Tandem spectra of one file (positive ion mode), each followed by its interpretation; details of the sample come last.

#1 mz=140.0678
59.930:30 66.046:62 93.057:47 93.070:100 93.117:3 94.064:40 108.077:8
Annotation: Ion formula C5H11NNaO2+; adduct and structure open. This scan alone may not settle the call. Much of the strong signal is not assigned to this ion. Retention 3.8 min.

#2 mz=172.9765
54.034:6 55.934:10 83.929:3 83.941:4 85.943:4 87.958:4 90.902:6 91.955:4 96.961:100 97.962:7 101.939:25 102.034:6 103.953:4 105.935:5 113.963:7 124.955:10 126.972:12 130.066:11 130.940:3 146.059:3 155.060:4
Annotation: Likely inorganic or metal-containing ion. Confidence 0.80. Retention 3.8 min.

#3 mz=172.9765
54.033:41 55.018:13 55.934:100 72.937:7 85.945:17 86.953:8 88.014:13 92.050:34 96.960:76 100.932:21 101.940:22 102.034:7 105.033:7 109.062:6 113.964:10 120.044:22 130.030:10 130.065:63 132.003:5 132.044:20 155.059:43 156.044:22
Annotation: Likely inorganic or metal-containing ion. This scan alone may not settle the call. Confidence 0.78. Retention 3.8 min.

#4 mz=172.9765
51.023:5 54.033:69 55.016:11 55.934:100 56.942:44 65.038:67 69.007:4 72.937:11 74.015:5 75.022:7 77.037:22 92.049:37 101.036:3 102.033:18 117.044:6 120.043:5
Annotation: Reads as iron adduct ion (FeC4H7NO3+). Confidence 0.76. Retention 3.8 min.

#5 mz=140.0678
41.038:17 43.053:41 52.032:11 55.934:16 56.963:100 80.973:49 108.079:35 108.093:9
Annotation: Tentative composition C5H11NNaO2+. This scan alone may not settle the call. Much of the strong signal is not assigned to this ion. Retention 3.9 min.

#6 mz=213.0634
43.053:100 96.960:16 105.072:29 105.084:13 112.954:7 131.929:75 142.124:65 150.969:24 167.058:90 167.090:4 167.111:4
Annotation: Ion formula C10H10N2NaO2+; adduct and structure open. Another ion of the same compound would help confirm this. Much of the strong signal is not assigned to this ion. Retention 3.9 min.

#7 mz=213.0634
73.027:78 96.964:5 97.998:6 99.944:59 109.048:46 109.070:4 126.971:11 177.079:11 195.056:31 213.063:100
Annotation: Ion formula C10H10N2NaO2+; adduct and structure open. Another ion of the same compound would help confirm this. Retention 3.9 min.

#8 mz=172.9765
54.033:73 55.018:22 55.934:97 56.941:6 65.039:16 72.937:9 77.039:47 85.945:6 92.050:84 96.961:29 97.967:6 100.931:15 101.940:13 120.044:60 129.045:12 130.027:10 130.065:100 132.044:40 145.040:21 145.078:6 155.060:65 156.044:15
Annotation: Reads as iron adduct ion (FeC4H7NO3+). This scan alone may not settle the call. Confidence 0.74. Retention 3.9 min.

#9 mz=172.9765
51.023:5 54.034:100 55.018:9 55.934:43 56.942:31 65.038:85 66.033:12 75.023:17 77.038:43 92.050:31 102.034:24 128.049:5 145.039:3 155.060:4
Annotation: Reads as iron adduct ion (FeC4H7NO3+). Confidence 0.76. Retention 3.9 min.

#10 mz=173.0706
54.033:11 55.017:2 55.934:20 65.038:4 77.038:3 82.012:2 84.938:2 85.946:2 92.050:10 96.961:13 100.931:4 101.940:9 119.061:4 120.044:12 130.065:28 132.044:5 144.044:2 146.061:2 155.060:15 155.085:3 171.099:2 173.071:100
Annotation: C10H9N2O+; most likely C10H8N2O as [M+H]+. No structure assigned. Likely class: Diazanaphthalenes. Confidence 0.85. Retention 4.0 min.
Structure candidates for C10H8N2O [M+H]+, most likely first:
2-ethenyl-3H-quinazolin-4-one, C=Cc1nc2ccccc2c(=O)[nH]1: 10%
other: 90%
Fragment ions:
54.033 C3H4N+
55.017 C3H3O+
65.038 C5H5+
77.038 C6H5+ (loss of C4H4N2O)
92.050 C6H6N+ (loss of C4H3NO)
119.061 C7H7N2+ (loss of C3H2O)
120.044 C7H6NO+ (loss of C3H3N)
130.065 C9H8N+ (loss of HNCO)
132.044 C8H6NO+ (loss of C2H3N)
144.044 C9H6NO+ (loss of CH3N)
146.061 C9H8NO+ (loss of HCN)
155.060 C10H7N2+ (loss of H2O)
173.071 C10H9N2O+ (precursor)

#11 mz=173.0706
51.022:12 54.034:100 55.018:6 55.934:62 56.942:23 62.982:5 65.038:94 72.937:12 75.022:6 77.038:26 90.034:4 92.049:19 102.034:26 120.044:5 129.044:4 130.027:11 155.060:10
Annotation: C10H9N2O+; most likely C10H8N2O as [M+H]+. No structure assigned. Confidence 0.86. Retention 4.0 min.
Structure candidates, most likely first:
2-ethenyl-3H-quinazolin-4-one, C=Cc1nc2ccccc2c(=O)[nH]1 as [M+H]+: 15%
2-[(1S)-1-hydroxyethyl]-1H-quinazolin-4-one, CC(O)c1nc(O)c2ccccc2n1 as [M+H-H2O]+: 12%
1,2-dihydroazeto[2,1-b]quinazolin-8-one, O=c1c2ccccc2nc2n1CC2 as [M+H]+: 11%
other: 62%
Fragment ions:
51.022 C4H3+
54.034 C3H4N+
55.018 C3H3O+
65.038 C5H5+
77.038 C6H5+ (loss of C4H4N2O)
90.034 C6H4N+ (loss of C4H5NO)
92.049 C6H6N+ (loss of C4H3NO)
102.034 C7H4N+ (loss of C3H5NO)
120.044 C7H6NO+ (loss of C3H3N)
129.044 C8H5N2+ (loss of C2H4O)
155.060 C10H7N2+ (loss of H2O)

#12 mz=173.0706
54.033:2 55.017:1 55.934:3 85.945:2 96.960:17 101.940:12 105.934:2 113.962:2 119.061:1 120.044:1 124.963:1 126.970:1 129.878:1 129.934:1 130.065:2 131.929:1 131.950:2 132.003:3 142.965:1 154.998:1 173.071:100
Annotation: Ion formula C10H9N2O+; adduct and structure open. This scan alone may not settle the call. Retention 4.0 min.

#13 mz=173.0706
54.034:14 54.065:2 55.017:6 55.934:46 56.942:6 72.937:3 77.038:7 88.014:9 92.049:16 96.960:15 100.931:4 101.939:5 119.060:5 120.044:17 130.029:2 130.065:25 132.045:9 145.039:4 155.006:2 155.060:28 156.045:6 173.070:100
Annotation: C10H9N2O+; most likely C10H8N2O as [M+H]+. No structure assigned. Likely class: Diazanaphthalenes. Confidence 0.87. Retention 4.0 min.
Structure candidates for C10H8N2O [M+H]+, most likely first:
2-ethenyl-3H-quinazolin-4-one, C=Cc1nc2ccccc2c(=O)[nH]1: 10%
other: 90%
Fragment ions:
54.034 C3H4N+
55.017 C3H3O+
77.038 C6H5+ (loss of C4H4N2O)
92.049 C6H6N+ (loss of C4H3NO)
119.060 C7H7N2+ (loss of C3H2O)
120.044 C7H6NO+ (loss of C3H3N)
130.065 C9H8N+ (loss of HNCO)
132.045 C8H6NO+ (loss of C2H3N)
145.039 C8H5N2O+ (loss of C2H4)
155.060 C10H7N2+ (loss of H2O)
156.045 C10H6NO+ (loss of NH3)
173.070 C10H9N2O+ (precursor)

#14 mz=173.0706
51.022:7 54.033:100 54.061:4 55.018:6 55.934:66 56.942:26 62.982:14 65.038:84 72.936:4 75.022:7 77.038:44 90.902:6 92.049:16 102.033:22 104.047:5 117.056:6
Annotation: C10H9N2O+; most likely C10H8N2O as [M+H]+. No structure assigned. Confidence 0.86. Retention 4.0 min.
Structure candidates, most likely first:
2-ethenyl-3H-quinazolin-4-one, C=Cc1nc2ccccc2c(=O)[nH]1 as [M+H]+: 15%
2-[(1S)-1-hydroxyethyl]-1H-quinazolin-4-one, CC(O)c1nc(O)c2ccccc2n1 as [M+H-H2O]+: 12%
1,2-dihydroazeto[2,1-b]quinazolin-8-one, O=c1c2ccccc2nc2n1CC2 as [M+H]+: 11%
other: 62%
Fragment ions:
54.033 C3H4N+
55.018 C3H3O+
65.038 C5H5+
77.038 C6H5+ (loss of C4H4N2O)
92.049 C6H6N+ (loss of C4H3NO)
102.033 C7H4N+ (loss of C3H5NO)

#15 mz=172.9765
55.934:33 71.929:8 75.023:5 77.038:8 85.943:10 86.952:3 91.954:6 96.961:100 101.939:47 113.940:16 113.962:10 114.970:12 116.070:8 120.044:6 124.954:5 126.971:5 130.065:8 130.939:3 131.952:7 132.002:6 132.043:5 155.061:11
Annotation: Likely inorganic or metal-containing ion. Confidence 0.80. Retention 4.0 min.

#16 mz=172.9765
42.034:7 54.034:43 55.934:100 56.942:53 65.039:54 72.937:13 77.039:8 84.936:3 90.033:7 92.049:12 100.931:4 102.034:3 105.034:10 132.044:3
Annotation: Reads as iron adduct ion (FeC4H7NO3+). Confidence 0.76. Retention 4.0 min.

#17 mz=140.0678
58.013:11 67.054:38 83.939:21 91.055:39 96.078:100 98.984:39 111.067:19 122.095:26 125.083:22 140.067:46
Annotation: Tentative composition C5H11NNaO2+. This scan alone may not settle the call. Retention 4.0 min.

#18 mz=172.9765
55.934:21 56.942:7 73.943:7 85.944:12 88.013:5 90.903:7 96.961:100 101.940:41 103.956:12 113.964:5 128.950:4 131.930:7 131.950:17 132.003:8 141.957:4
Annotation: Likely inorganic or metal-containing ion. Confidence 0.80. Retention 4.0 min.

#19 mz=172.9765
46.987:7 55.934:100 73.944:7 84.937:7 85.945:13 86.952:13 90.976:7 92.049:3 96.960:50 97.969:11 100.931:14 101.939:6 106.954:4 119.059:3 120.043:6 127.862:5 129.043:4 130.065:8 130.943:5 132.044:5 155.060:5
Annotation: Likely inorganic or metal-containing ion. Confidence 0.80. Retention 4.0 min.

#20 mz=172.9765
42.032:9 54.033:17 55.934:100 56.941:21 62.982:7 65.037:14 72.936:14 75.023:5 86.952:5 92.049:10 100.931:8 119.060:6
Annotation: Reads as iron adduct ion (FeC4H7NO3+). Confidence 0.76. Retention 4.0 min.

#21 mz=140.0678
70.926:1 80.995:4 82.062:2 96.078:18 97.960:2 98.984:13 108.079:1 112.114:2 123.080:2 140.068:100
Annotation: C5H11NNaO2+; most likely C5H11NO2 as [M+Na]+. No structure assigned. This scan alone may not settle the call. Confidence 0.73. Retention 4.0 min.
Structure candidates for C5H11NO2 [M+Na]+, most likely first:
VALINE, CC(C)C(N)C(=O)O: 15%
other: 85%
Fragment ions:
80.995 C2H2NaO2+ (loss of C3H9N)
82.062 C3H9NNa+ (loss of C2H2O2)
96.078 C4H11NNa+ (loss of CO2)
140.068 C5H11NNaO2+ (precursor)

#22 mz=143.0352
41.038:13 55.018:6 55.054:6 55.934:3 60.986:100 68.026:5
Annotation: Low-mass fragments fit 55.054 C4H7+, 55.018 C3H3O+, 41.038 C3H5+. Retention 4.1 min.

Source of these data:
Organism: Aspergillus section Flavi
Mass spectrometer: Agilent Quadrupole Time-of-Flight LC/MS
Run details: medium: Czapek yeast agar (CYA); time: 7 days; material: agar culture plugs; extract: isopropanol:ethyl acetate (1:3) with 1% formic acid
Project: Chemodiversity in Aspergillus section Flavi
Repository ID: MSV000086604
